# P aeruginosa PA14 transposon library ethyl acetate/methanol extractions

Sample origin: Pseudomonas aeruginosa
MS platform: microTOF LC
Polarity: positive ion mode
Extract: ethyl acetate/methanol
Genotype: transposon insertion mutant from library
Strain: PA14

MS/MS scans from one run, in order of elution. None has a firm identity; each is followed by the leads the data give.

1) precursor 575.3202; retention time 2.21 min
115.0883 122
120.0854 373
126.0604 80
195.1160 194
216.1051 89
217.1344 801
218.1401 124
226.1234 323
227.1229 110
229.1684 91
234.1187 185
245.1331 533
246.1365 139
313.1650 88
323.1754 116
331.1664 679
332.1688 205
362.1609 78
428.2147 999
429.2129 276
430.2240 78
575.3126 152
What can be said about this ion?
Ion formula probably C26H44N6NaO7+. Another ion of the same compound would help confirm this.
Peak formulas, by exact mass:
- 575.3126 C26H44N6NaO7+ precursor
- 226.1234 C15H16NO+
- 217.1344 C13H17N2O+
- 216.1051 C5H15N5NaO3+
- 115.0883 C5H11N2O+

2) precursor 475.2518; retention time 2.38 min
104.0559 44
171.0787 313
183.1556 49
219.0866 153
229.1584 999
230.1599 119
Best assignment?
Ion formula probably C24H35N4O6+. This scan alone may not settle the call.
Peak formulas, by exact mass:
- 229.1584 C16H21O+
Ranked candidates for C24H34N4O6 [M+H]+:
- CC(C)C(N)C(=O)N1CCCC1C(=O)NC(Cc1ccc(O)cc1)C(=O)N1CCCC1C(=O)O (in silico): 12%
- none of these: 88%

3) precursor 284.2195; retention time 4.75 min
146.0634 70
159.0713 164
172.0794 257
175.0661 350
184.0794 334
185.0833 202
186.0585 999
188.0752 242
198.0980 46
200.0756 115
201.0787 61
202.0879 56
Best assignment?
Probably not a sample metabolite as such: calcium adduct ion, CaC14H32N2O+.

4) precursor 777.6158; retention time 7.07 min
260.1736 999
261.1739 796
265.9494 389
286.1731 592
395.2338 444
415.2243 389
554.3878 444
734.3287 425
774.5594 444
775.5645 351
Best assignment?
Tentatively the lipid PC 34:1 (C42H82NO8P, [M+NH4]+).
Peak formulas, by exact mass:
- 554.3878 C27H57NO8P+
